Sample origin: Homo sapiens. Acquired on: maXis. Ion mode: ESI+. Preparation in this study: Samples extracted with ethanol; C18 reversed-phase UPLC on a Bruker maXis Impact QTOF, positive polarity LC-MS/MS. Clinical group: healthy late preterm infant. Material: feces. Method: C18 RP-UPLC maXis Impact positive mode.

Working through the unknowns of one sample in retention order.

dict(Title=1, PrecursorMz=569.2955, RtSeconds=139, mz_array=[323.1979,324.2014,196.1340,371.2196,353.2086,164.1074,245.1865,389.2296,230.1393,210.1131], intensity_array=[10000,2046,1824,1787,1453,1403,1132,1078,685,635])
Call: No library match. Formula candidates: C30H41N4O7+ 0.11.

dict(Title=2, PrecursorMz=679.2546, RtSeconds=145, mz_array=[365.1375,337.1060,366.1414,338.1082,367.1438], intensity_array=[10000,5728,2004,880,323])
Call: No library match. Formula candidates: C28H43N2O17+ 0.12.

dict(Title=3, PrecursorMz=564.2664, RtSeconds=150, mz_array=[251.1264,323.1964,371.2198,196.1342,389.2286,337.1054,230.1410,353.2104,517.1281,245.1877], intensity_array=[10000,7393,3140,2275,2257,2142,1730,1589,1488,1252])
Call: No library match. No formula scored well.

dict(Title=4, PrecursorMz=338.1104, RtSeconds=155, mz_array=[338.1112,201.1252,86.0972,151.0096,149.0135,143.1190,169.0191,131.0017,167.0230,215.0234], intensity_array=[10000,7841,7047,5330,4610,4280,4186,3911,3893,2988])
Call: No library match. No formula scored well. By mass alone: 143.1190 C7H15N2O+, 86.0972 C5H12N+.

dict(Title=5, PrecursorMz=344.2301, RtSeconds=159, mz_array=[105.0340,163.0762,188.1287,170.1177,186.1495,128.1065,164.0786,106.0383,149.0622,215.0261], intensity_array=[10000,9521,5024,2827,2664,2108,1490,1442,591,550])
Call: Best ion formula, uncertain: C14H34NO8+. Estimated probability 0.73.
Peaks:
- m/z 188.1287 C9H18NO3+
- m/z 186.1495 C10H20NO2+
- m/z 170.1177 C9H16NO2+
- m/z 163.0762 C10H11O2+
- m/z 105.0340 C7H5O+

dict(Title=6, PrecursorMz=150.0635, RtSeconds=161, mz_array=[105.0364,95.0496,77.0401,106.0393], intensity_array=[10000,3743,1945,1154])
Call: Best ion formula, uncertain: C9H9O2+. The selected precursor is its M+1 isotope peak.

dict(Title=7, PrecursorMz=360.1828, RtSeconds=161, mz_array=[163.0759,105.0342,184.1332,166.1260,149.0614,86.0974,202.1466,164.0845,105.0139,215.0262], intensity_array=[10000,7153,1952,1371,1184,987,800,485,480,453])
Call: [M+NH4]+ of C20H22O5; a weak lead is Di(propylene glycol) dibenzoate, CC(COCC(C)OC(=O)c1ccccc1)OC(=O)c1ccccc1 or something close to it. Class: Benzene and substituted derivatives. Estimated probability 0.58.
Peaks:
- m/z 184.1332 C10H18NO2+
- m/z 163.0759 C10H11O2+
- m/z 105.0342 C7H5O+
Candidates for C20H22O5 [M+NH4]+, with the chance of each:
- Di(propylene glycol) dibenzoate, CC(COCC(C)OC(=O)c1ccccc1)OC(=O)c1ccccc1 (0.29)
- 2-(2-benzoyloxypropoxy)propyl benzoate, CC(COC(=O)c1ccccc1)OCC(C)OC(=O)c1ccccc1 (0.13)
- 3-(3-benzoyloxypropoxy)propyl benzoate, O=C(OCCCOCCCOC(=O)c1ccccc1)c1ccccc1 (0.09)
- 2-(1-benzoyloxypropan-2-yloxy)propyl benzoate, CC(COC(=O)c1ccccc1)OC(C)COC(=O)c1ccccc1 (0.08)
- other (0.41)

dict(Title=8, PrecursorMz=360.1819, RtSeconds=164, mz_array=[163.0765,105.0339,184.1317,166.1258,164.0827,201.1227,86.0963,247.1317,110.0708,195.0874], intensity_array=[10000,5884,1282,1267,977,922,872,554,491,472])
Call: [M+NH4]+ of C20H22O5; a weak lead is Di(propylene glycol) dibenzoate, CC(COCC(C)OC(=O)c1ccccc1)OC(=O)c1ccccc1 or something close to it. Class: Benzene and substituted derivatives. Estimated probability 0.57.
Peaks:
- m/z 247.1317 C15H19O3+
- m/z 163.0765 C10H11O2+
- m/z 105.0339 C7H5O+
Candidates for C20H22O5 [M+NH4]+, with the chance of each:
- Di(propylene glycol) dibenzoate, CC(COCC(C)OC(=O)c1ccccc1)OC(=O)c1ccccc1 (0.28)
- 2-(2-benzoyloxypropoxy)propyl benzoate, CC(COC(=O)c1ccccc1)OCC(C)OC(=O)c1ccccc1 (0.13)
- 3-(3-benzoyloxypropoxy)propyl benzoate, O=C(OCCCOCCCOC(=O)c1ccccc1)c1ccccc1 (0.09)
- 2-(1-benzoyloxypropan-2-yloxy)propyl benzoate, CC(COC(=O)c1ccccc1)OC(C)COC(=O)c1ccccc1 (0.08)
- other (0.42)

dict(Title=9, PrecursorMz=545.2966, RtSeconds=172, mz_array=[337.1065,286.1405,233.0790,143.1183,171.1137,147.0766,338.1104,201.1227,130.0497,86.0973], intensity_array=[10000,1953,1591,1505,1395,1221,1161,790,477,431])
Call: Best ion formula, uncertain: C23H41N6O9+. A better scan would help confirm this. Much of the strong signal is not assigned to this ion.

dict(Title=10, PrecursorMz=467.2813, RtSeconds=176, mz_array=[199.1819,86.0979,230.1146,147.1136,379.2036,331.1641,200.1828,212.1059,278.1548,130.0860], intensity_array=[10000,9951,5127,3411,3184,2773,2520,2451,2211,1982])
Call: Composition C21H40N4NaO6+; not identified further. Another ion of the same compound would help confirm this.

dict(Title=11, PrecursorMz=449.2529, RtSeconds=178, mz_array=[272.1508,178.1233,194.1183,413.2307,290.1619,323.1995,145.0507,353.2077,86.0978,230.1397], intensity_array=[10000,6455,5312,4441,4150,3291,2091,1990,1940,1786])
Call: Likely formula C20H36N2O9 ([M+H]+, ion C20H37N2O9+). Estimated probability 0.85.
Peaks:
- m/z 413.2307 C20H33N2O7+
- m/z 353.2077 C18H29N2O5+
- m/z 272.1508 C13H22NO5+
- m/z 230.1397 C11H20NO4+
- m/z 194.1183 C11H16NO2+
- m/z 178.1233 C11H16NO+

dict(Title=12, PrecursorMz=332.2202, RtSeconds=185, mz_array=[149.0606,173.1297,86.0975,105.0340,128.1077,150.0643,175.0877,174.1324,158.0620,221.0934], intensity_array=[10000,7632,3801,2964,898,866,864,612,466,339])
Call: [M+H]+ of C15H29N3O5; a weak lead is Ser-Leu-Ile, CCC(C)C(NC(=O)C(CC(C)C)NC(=O)C(N)CO)C(=O)O or something close to it. Class: Carboxylic acids and derivatives. Estimated probability 0.50.
Peaks:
- m/z 175.0877 C10H11N2O+
- m/z 149.0606 C9H9O2+
- m/z 128.1077 C7H14NO+
- m/z 105.0340 C7H5O+
- m/z 86.0975 C5H12N+
Candidates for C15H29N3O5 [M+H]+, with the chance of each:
- Ser-Leu-Leu, CC(C)CC(NC(=O)C(CC(C)C)NC(=O)C(N)CO)C(=O)O (0.15)
- Ser-Ile-Leu, CCC(C)C(NC(=O)C(N)CO)C(=O)NC(CC(C)C)C(=O)O (0.05)
- Ser-Leu-Ile, CCC(C)C(NC(=O)C(CC(C)C)NC(=O)C(N)CO)C(=O)O (0.04)
- Ser-Ile-Ile, CCC(C)C(NC(=O)C(NC(=O)C(N)CO)C(C)CC)C(=O)O (0.04)
- other (0.72)

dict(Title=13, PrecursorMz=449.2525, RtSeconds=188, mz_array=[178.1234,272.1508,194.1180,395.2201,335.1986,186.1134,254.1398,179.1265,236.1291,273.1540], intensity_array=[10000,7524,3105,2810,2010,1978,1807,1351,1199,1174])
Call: Likely formula C20H36N2O9 ([M+H]+, ion C20H37N2O9+). Class: Carboxylic acids and derivatives. Estimated probability 0.89.
Peaks:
- m/z 395.2201 C20H31N2O6+
- m/z 335.1986 C18H27N2O4+
- m/z 272.1508 C13H22NO5+
- m/z 254.1398 C13H20NO4+
- m/z 236.1291 C13H18NO3+
- m/z 194.1180 C11H16NO2+
- m/z 186.1134 C9H16NO3+
- m/z 178.1234 C11H16NO+

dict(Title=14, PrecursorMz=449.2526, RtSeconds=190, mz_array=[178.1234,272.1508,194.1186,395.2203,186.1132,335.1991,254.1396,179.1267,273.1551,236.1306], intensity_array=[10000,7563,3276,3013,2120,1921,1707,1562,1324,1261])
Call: Likely formula C20H36N2O9 ([M+H]+, ion C20H37N2O9+). Class: Carboxylic acids and derivatives. Estimated probability 0.89.
Peaks:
- m/z 395.2203 C20H31N2O6+
- m/z 272.1508 C13H22NO5+
- m/z 254.1396 C13H20NO4+
- m/z 236.1306 C16H16N2+•
- m/z 194.1186 C11H16NO2+
- m/z 186.1132 C9H16NO3+
- m/z 178.1234 C11H16NO+

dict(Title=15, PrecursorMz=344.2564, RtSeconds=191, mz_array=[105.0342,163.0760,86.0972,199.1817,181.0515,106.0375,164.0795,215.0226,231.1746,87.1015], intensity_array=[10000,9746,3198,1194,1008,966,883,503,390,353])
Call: Likely formula C17H33N3O4 ([M+H]+, ion C17H34N3O4+). A better scan would help confirm this. Estimated probability 0.73.
Peaks:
- m/z 199.1817 C11H23N2O+
- m/z 163.0760 C10H11O2+
- m/z 105.0342 C7H5O+
- m/z 86.0972 C5H12N+

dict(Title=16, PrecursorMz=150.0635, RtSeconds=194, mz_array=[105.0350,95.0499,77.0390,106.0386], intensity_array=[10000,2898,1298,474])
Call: Best ion formula, uncertain: C9H9O2+. The selected precursor is its M+1 isotope peak.

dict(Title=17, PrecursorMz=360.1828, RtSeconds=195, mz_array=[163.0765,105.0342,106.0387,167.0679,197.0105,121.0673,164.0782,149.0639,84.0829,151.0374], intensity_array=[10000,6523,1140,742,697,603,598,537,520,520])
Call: [M+NH4]+ of C20H22O5; best candidate, uncertain: Di(propylene glycol) dibenzoate, CC(COCC(C)OC(=O)c1ccccc1)OC(=O)c1ccccc1. Class: Benzene and substituted derivatives. Estimated probability 0.61.
Peaks:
- m/z 163.0765 C10H11O2+
- m/z 105.0342 C7H5O+
Candidates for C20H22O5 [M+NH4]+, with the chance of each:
- Di(propylene glycol) dibenzoate, CC(COCC(C)OC(=O)c1ccccc1)OC(=O)c1ccccc1 (0.61)
- 2-(2-benzoyloxypropoxy)propyl benzoate, CC(COC(=O)c1ccccc1)OCC(C)OC(=O)c1ccccc1 (0.14)
- 2-(1-benzoyloxypropan-2-yloxy)propyl benzoate, CC(COC(=O)c1ccccc1)OC(C)COC(=O)c1ccccc1 (0.06)
- 3-(3-benzoyloxypropoxy)propyl benzoate, O=C(OCCCOCCCOC(=O)c1ccccc1)c1ccccc1 (0.04)
- other (0.15)

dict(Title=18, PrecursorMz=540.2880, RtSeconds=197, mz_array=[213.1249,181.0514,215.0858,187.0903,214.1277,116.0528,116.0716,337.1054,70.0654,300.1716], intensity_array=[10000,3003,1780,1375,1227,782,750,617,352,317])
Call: Likely formula C25H41N5O6S ([M+H]+, ion C25H42N5O6S+). Class: Polypeptides. Estimated probability 0.79.
Peaks:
- m/z 213.1249 C10H17N2O3+
- m/z 187.0903 C8H15N2OS+
- m/z 116.0716 C5H10NO2+
- m/z 116.0528 C5H10NS+

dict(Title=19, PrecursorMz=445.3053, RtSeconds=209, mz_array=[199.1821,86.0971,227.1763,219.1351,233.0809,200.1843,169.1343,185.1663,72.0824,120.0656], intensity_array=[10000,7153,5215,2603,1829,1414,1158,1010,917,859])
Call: Likely formula C21H40N4O6 ([M+H]+, ion C21H41N4O6+). Estimated probability 0.99.
Peaks:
- m/z 227.1763 C12H23N2O2+
- m/z 219.1351 C9H19N2O4+
- m/z 169.1343 C9H17N2O+
- m/z 120.0656 C4H10NO3+
- m/z 86.0971 C5H12N+

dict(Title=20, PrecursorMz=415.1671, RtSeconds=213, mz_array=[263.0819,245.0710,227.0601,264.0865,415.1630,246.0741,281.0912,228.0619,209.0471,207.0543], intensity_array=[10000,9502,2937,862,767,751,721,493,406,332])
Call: Best ion formula, uncertain: C30H23O2+. Possibly formed in the source. Much of the strong signal is not assigned to this ion.

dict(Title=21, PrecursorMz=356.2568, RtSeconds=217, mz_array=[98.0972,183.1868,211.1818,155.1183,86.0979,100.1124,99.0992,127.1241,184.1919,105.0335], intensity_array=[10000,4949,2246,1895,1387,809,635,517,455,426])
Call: Best ion formula, uncertain: C18H34N3O4+. Estimated probability 0.70.
Peaks:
- m/z 211.1818 C12H23N2O+
- m/z 183.1868 C11H23N2+
- m/z 155.1183 C8H15N2O+
- m/z 105.0335 C7H5O+
- m/z 100.1124 C6H14N+
- m/z 98.0972 C6H12N+

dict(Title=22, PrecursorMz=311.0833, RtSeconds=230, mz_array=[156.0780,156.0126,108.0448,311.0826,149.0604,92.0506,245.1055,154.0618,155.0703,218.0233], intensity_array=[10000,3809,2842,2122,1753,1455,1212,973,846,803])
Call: [M+H]+ of C12H14N4O4S, probably Sulfadimethoxine, COc1cc(NS(=O)(=O)c2ccc(N)cc2)nc(OC)n1. Class: Benzene and substituted derivatives. Estimated probability 0.78.
Peaks:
- m/z 311.0826 C12H15N4O4S+ precursor
- m/z 218.0233 C6H8N3O4S+
- m/z 155.0703 C8H11O3+
- m/z 154.0618 C6H8N3O2+
- m/z 149.0604 C9H9O2+
- m/z 108.0448 C6H6NO+
- m/z 92.0506 C6H6N+
Candidates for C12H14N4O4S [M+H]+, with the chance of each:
- Sulfadimethoxine, COc1cc(NS(=O)(=O)c2ccc(N)cc2)nc(OC)n1 (0.78)
- sulphamoprine, COc1cc(OC)nc(NS(=O)(=O)c2ccc(N)cc2)n1 (0.09)
- Sulfadoxine, COc1ncnc(NS(=O)(=O)c2ccc(N)cc2)c1OC (0.05)
- other (0.08)

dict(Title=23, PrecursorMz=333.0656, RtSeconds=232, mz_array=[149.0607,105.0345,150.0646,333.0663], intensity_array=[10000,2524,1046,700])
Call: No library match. Formula candidates: C14H13N4O4S+ 0.23.

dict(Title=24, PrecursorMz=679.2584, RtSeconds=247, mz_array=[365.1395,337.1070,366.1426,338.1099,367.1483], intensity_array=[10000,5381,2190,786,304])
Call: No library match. Formula candidates: C33H43O15+ 0.56. The first would be C33H42O15 as [M+H]+. If C33H43O15+: assigned ions: 365.1395 C22H21O5+, 337.1070 C20H17O5+.

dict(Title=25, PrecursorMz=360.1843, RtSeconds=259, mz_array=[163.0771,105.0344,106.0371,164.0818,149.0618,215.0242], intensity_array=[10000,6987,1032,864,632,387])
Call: Best ion formula, uncertain: C18H23FN5O2+. Another ion of the same compound would help confirm this. Much of the strong signal is not assigned to this ion.

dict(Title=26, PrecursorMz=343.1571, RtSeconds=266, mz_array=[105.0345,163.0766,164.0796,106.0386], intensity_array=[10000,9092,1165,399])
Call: Best ion formula, uncertain: C18H20FN4O2+. A better scan would help confirm this.

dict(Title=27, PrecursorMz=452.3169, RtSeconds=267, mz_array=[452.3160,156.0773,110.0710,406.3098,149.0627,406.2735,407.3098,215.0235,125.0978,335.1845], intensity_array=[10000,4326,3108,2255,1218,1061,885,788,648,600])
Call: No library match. No formula scored well. Neutral losses: CH2O2 to 406.3098, C2H6O to 406.2735.

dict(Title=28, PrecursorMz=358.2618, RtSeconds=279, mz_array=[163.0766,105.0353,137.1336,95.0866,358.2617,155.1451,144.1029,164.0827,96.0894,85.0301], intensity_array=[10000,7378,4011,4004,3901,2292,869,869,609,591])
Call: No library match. No formula scored well. By mass alone: 144.1029 C7H14NO2+, 137.1336 C10H17+, 95.0866 C7H11+.

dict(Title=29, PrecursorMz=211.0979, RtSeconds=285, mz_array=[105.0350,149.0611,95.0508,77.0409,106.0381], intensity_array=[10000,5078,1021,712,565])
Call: Best ion formula, uncertain: C11H15O4+. A better scan would help confirm this. Much of the strong signal is not assigned to this ion.

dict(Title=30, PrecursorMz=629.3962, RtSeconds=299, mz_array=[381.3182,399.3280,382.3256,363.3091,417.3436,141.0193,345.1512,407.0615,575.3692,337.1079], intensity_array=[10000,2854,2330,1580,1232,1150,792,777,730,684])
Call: Best ion formula, uncertain: C32H57N2O10+. Another ion of the same compound would help confirm this.

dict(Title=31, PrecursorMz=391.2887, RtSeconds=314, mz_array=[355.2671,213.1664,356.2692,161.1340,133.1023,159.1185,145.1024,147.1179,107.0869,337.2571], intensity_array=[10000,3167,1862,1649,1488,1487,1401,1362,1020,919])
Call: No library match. Formula candidates: C21H43O4S+ 0.12. Neutral losses: 2 H2O to 355.2671. By mass alone: 147.1179 C11H15+, 133.1023 C10H13+.

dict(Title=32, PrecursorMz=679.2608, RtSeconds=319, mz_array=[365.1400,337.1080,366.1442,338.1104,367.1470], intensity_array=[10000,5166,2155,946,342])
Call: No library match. Formula candidates: C33H43O15+ 0.36.

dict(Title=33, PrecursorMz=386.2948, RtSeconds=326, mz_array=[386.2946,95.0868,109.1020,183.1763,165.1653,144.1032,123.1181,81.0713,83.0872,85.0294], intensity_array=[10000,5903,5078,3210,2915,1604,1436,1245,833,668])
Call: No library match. No formula scored well. By mass alone: 109.1020 C8H13+, 85.0294 C4H5O2+.

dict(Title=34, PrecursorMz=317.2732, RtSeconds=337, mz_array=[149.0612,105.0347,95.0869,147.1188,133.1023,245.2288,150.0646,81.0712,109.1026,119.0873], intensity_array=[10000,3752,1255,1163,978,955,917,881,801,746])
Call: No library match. No formula scored well.
